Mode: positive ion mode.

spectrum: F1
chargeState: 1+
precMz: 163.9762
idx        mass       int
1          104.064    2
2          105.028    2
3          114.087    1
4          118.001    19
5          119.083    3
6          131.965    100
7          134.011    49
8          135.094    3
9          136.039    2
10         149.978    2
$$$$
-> Reads as inorganic or metal-containing ion. A better scan would help confirm this. Confidence 0.75. Elutes at 1013 s.

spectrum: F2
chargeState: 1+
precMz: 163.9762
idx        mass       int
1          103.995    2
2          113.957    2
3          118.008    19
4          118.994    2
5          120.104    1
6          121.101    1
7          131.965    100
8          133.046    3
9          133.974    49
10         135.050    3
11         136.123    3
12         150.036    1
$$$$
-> Probably not a sample metabolite as such: iron adduct ion, FeC3H8O4+. A better scan would help confirm this. Confidence 0.86. Elutes at 1014 s.

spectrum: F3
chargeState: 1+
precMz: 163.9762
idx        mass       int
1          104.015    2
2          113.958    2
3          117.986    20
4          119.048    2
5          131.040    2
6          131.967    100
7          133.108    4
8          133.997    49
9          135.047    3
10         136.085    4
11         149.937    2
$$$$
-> Reads as inorganic or metal-containing ion. A better scan would help confirm this. Confidence 0.71. Elutes at 1015 s.

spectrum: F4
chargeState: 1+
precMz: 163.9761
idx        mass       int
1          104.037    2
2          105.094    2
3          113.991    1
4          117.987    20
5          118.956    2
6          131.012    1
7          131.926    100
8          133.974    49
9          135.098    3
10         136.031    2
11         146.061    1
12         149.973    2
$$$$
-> Reads as inorganic or metal-containing ion. A better scan would help confirm this. Confidence 0.67. Elutes at 1016 s.

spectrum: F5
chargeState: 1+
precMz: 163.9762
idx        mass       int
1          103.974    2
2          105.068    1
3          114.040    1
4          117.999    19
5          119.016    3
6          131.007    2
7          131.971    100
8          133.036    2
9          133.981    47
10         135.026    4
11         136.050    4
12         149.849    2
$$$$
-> Reads as inorganic or metal-containing ion. A better scan would help confirm this. Confidence 0.56. Elutes at 1017 s.

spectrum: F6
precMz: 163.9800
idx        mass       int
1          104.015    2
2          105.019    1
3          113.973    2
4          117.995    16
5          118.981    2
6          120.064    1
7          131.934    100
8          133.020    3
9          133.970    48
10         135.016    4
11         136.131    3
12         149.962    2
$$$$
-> Reads as inorganic or metal-containing ion. A better scan would help confirm this. Confidence 0.78. Elutes at 1018 s.

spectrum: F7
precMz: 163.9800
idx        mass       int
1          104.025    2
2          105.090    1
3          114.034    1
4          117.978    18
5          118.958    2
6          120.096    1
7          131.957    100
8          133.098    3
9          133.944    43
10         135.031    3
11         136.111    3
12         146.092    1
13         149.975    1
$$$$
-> Reads as inorganic or metal-containing ion. A better scan would help confirm this. Confidence 0.78. Elutes at 1019 s.

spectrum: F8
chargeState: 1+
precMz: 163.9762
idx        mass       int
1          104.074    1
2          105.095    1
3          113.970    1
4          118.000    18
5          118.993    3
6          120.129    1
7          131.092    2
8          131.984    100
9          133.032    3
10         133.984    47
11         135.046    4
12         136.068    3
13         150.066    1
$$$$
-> Reads as inorganic or metal-containing ion. A better scan would help confirm this. Confidence 0.70. Elutes at 1020 s.

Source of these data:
Sample origin: Homo sapiens
MS platform: LTQ Orbitrap Velos (Thermo Scientific)
Material: maternal plasma
Study: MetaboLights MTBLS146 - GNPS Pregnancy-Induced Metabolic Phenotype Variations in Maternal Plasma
